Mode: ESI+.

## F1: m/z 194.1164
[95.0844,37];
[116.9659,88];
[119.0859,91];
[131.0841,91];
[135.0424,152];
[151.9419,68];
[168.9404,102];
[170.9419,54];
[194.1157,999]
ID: Tentative composition C11H16NO2+. Retention 4.3 min.
Annotated peaks: 194.1157 precursor; 135.0424 C8H7O2+ (C3H9N lost); 131.0841 C10H11+ (CH5NO2 lost); 119.0859 C9H11+ (C2H5NO2 lost); 95.0844 C7H11+ (C4H5NO2 lost)

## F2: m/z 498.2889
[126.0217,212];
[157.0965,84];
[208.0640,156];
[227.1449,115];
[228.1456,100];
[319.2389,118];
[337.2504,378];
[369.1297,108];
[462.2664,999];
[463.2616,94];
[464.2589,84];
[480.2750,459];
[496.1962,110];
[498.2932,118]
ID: [M+H-H2O]+ of C26H45NO7S; probably Taurocholic acid, CC(CCC(=O)NCCS(=O)(=O)O)C1CCC2C3C(O)CC4CC(O)CCC4(C)C3CC(O)C12C or a near isomer. Class: Steroids and steroid derivatives. Retention 4.3 min.
Annotated peaks: 480.2750 C26H42NO5S+ (H2O lost); 462.2664 C26H40NO4S+ (2 H2O lost); 319.2389 C24H31+; 227.1449 C13H23OS+; 208.0640 C7H14NO4S+; 126.0217 C2H8NO3S+
Structure candidates for C26H45NO7S [M+H-H2O]+, most likely first: Taurocholic acid, CC(CCC(=O)NCCS(=O)(=O)O)C1CCC2C3C(O)CC4CC(O)CCC4(C)C3CC(O)C12C: 0.46; none of these: 0.54

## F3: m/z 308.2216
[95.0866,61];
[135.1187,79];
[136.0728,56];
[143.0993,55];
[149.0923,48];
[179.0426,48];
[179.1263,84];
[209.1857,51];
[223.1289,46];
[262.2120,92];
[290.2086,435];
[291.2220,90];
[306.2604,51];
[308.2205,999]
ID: Tentative composition C18H30NO3+. Retention 4.2 min.

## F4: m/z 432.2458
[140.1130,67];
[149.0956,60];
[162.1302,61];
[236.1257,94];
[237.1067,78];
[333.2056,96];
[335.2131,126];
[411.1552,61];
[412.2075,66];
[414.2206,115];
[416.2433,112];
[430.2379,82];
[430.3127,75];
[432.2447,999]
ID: C21H35N3NaO5+; most likely C21H35N3O5 as [M+Na]+. No structure assigned. Class: Carboxylic acids and derivatives. This ion alone may not settle the call. Retention 4.4 min.
Annotated peaks: 432.2447 precursor; 333.2056 C20H29O4+ (CH6N3NaO lost); 237.1067 C11H18NaO4+; 149.0956 C10H13O+

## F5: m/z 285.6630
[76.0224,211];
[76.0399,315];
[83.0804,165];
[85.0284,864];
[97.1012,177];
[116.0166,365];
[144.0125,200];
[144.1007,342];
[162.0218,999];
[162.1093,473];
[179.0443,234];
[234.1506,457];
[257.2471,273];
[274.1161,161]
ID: Small ions: 85.0284 C4H5O2+, 76.0399 C2H6NO2+. Retention 4.6 min.

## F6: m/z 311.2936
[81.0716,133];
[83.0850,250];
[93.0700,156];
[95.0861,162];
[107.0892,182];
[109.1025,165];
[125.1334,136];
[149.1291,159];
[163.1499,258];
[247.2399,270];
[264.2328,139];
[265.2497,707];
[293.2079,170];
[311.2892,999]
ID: C20H39O2+; most likely C20H38O2 as [M+H]+. No structure assigned. Retention 3.9 min.

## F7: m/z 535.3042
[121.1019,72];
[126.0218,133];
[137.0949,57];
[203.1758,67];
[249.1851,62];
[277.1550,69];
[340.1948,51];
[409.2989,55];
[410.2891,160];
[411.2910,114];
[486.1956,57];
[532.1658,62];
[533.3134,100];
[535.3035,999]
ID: Tentative composition C25H47N2O8S+. This scan alone may not settle the call. Retention 4.6 min.
Annotated peaks: 535.3035 precursor; 203.1758 C10H23N2O2+; 137.0949 C9H13O+; 126.0218 C2H8NO3S+; 121.1019 C9H13+
Structure candidates for C25H46N2O8S [M+H]+, most likely first: C[N+](C)(C)CC(CC(=O)[O-])OC(=O)CCCCCCCC=CCCCCCC(=O)NCCS(=O)(=O)O (in silico): 0.13; none of these: 0.87

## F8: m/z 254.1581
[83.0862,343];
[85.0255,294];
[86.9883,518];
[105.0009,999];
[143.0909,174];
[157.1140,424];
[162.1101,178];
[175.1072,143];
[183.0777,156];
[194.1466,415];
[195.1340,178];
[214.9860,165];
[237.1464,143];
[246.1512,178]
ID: Small ions: 83.0862 C6H11+. Retention 3.8 min.

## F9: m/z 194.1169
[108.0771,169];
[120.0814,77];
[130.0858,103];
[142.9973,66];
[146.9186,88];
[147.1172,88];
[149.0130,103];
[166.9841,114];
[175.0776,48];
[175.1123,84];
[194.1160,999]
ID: Tentative composition C11H16NO2+. Retention 3.9 min.

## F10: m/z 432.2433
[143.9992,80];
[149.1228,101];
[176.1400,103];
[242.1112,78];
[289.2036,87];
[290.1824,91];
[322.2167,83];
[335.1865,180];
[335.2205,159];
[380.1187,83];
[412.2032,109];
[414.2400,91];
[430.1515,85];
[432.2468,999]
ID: C21H35N3NaO5+; most likely C21H35N3O5 as [M+Na]+. No structure assigned. This ion alone may not settle the call. Retention 4.4 min.
Annotated peaks: 432.2468 precursor; 335.1865 C19H27O5+ (C2H8N3Na lost)

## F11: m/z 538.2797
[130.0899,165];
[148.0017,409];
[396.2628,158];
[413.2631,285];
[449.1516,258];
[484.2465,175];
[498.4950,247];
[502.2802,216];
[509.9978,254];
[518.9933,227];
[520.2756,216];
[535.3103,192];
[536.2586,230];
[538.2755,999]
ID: Tentative composition C26H45NNaO7S+. Class: Steroids and steroid derivatives. Retention 4.6 min.

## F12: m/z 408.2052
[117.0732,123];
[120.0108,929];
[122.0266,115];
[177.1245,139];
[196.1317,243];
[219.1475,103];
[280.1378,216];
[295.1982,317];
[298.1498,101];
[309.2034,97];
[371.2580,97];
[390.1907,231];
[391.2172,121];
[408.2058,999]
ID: Formula candidates: C18H34NO7S+ (87% of fragment height). Mass differences fit H2O to 390.1907. Retention 4.4 min.

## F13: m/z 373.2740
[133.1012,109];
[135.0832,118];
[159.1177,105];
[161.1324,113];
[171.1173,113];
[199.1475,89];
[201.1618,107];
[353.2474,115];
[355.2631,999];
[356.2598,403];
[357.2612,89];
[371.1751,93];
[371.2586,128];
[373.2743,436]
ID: Tentative composition C24H37O3+. Retention 4.7 min.
Annotated peaks: 373.2743 precursor; 355.2631 C24H35O2+ (H2O lost); 201.1618 C15H21+; 199.1475 C15H19+; 171.1173 C13H15+; 161.1324 C12H17+; 133.1012 C10H13+

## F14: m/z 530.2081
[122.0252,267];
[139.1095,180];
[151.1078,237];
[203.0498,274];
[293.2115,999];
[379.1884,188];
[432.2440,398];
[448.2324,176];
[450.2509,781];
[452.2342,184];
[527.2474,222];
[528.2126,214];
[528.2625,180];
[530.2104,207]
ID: Mass differences fit SO3 to 450.2509. Retention 4.1 min.

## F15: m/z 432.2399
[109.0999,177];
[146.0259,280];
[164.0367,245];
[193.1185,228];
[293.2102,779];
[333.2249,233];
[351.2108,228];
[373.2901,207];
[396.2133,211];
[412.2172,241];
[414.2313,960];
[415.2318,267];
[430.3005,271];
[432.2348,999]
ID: Mass differences fit H2O to 414.2313. Retention 4.7 min.

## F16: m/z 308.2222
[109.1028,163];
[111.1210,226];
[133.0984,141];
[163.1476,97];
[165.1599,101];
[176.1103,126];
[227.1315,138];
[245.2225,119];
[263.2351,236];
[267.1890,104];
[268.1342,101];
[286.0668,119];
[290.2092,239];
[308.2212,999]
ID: Tentative composition C18H30NO3+. Retention 4.2 min.

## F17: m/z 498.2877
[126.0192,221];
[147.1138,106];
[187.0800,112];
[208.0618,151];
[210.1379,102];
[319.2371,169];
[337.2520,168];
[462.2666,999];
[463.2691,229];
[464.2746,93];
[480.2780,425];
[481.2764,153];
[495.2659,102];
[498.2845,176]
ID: [M+H-H2O]+ of C26H45NO7S; probably Taurocholic acid, CC(CCC(=O)NCCS(=O)(=O)O)C1CCC2C3C(O)CC4CC(O)CCC4(C)C3CC(O)C12C or a near isomer. Class: Steroids and steroid derivatives. Retention 4.3 min.
Annotated peaks: 498.2845 precursor; 480.2780 C26H42NO5S+ (H2O lost); 462.2666 C26H40NO4S+ (2 H2O lost); 319.2371 C24H31+; 208.0618 C7H14NO4S+; 126.0192 C5H4NO3+
Structure candidates, most likely first: Taurocholic acid, CC(CCC(=O)NCCS(=O)(=O)O)C1CCC2C3C(O)CC4CC(O)CCC4(C)C3CC(O)C12C as [M+H-H2O]+: 0.10; CC(CCC(=O)NCCS(=O)(=O)O)C1CCC2C3C=CC4CC(O)CCC4(C)C3CC(O)C12C as [M+H]+ (in silico): 0.04; none of these: 0.86

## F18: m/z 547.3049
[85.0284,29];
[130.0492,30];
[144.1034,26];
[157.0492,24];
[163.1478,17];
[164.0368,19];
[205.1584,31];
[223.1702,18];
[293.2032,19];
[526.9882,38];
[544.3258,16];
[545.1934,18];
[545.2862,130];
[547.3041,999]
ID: Small ions: 163.1478 C12H19+, 85.0284 C4H5O2+. Retention 4.2 min.

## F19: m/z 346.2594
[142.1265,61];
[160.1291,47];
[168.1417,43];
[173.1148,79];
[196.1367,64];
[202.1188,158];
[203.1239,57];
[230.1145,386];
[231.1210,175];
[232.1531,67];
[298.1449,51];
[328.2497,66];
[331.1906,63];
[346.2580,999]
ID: Formula candidates: C18H36NO5+ (43% of fragment height). The first would be C18H35NO5 as [M+H]+. If C18H36NO5+: fragment formulas: 328.2497 C18H34NO4+, 232.1531 C11H22NO4+, 231.1210 C11H19O5+, 173.1148 C9H17O3+. Mass differences fit H2O to 328.2497. Retention 3.9 min.

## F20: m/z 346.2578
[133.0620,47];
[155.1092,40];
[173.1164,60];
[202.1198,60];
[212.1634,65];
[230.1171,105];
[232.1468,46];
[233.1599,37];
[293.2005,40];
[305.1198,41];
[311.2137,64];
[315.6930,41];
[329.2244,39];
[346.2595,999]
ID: Tentative composition C18H36NO5+. This spectrum alone may not be enough to confirm it. Retention 3.9 min.

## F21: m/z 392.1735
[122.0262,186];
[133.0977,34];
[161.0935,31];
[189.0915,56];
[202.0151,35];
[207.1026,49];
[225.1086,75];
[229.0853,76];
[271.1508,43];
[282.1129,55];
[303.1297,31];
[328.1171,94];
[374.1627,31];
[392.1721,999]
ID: Mass differences fit H2O to 374.1627, C8H13NO5 to 189.0915. Retention 3.9 min.

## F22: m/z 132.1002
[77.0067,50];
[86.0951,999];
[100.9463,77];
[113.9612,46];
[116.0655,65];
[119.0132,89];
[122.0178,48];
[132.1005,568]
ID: C6H14NO2+; most likely C6H13NO2 as [M+H]+. No structure assigned. Class: Carboxylic acids and derivatives. Retention 3.9 min.
Annotated peaks: 132.1005 precursor; 86.0951 C5H12N+ (CH2O2 lost)
Structure candidates for C6H13NO2 [M+H]+, most likely first: Isoleucine, CCC(C)C(N)C(=O)O: 0.16; Leucine, CC(C)CC(N)C(=O)O: 0.05; none of these: 0.79

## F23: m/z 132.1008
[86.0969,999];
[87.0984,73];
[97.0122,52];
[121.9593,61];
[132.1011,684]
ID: [M+H]+ of C6H13NO2; probably Leucine, CC(C)CC(N)C(=O)O or a near isomer. Class: Carboxylic acids and derivatives. Retention 3.8 min.
Annotated peaks: 132.1011 precursor; 86.0969 C5H12N+ (CH2O2 lost)
Structure candidates for C6H13NO2 [M+H]+, most likely first: Leucine, CC(C)CC(N)C(=O)O: 0.71; Isoleucine, CCC(C)C(N)C(=O)O: 0.05; none of these: 0.24

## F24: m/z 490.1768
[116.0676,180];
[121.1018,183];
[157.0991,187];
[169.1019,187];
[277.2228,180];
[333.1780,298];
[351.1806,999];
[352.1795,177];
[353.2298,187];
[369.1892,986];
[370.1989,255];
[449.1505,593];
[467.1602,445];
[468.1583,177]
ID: Small ions: 121.1018 C9H13+. Retention 4.4 min.

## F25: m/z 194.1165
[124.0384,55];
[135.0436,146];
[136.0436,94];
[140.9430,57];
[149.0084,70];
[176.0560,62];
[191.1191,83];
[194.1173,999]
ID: Tentative composition C11H16NO2+. Retention 4.5 min.

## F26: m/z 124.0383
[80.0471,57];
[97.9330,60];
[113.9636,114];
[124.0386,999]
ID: The ion is C6H6NO2+. This scan alone may not settle the call. Retention 3.7 min.

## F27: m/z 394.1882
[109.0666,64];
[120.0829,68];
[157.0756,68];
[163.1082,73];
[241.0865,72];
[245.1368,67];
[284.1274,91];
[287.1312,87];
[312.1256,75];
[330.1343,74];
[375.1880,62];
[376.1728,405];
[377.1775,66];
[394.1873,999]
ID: No annotation. Retention 3.8 min.

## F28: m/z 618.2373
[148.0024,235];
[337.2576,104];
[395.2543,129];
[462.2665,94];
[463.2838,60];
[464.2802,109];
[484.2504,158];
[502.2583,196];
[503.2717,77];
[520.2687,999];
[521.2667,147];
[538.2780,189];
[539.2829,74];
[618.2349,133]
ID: [M+Na]+ of C26H45NO10S2; a weak lead is 3-Sulfocholyltaurine, CC(CCC(=O)NCCS(=O)(=O)O)C1CCC2C3C(O)CC4CC(OS(=O)(=O)O)CCC4(C)C3CC(O)C12C or something close to it. Class: Steroids and steroid derivatives. Retention 4.3 min.
Annotated peaks: 618.2349 precursor; 538.2780 C26H45NNaO7S+ (SO3 lost); 521.2667 C26H42NaO9+ (H3NOS2 lost); 520.2687 C26H43NNaO6S+ (H2O4S lost)
Structure candidates for C26H45NO10S2 [M+Na]+, most likely first: 3-Sulfocholyltaurine, CC(CCC(=O)NCCS(=O)(=O)O)C1CCC2C3C(O)CC4CC(OS(=O)(=O)O)CCC4(C)C3CC(O)C12C: 0.17; CC(CCC(=O)NCCS(=O)(=O)O)C1CCC2C3C(OS(=O)(=O)O)CC4CC(O)CCC4(C)C3CC(O)C12C: 0.06; CC(CCC(=O)NCCS(=O)(=O)O)C1CCC2C3C(O)CC4CC(O)CCC4(C)C3CC(OS(=O)(=O)O)C12C (in silico): 0.03; none of these: 0.74

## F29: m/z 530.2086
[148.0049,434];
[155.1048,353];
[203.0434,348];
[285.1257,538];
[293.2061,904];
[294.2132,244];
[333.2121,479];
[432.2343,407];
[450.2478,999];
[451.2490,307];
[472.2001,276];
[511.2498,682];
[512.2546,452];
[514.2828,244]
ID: Mass differences fit H3PO4 to 432.2343. Retention 4.1 min.

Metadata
Sample origin: Mus musculus
MS platform: maXis
Preparation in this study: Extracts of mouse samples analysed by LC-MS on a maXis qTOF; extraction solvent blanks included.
Sample: genotype: wild type; model: MUP-uPA
Title: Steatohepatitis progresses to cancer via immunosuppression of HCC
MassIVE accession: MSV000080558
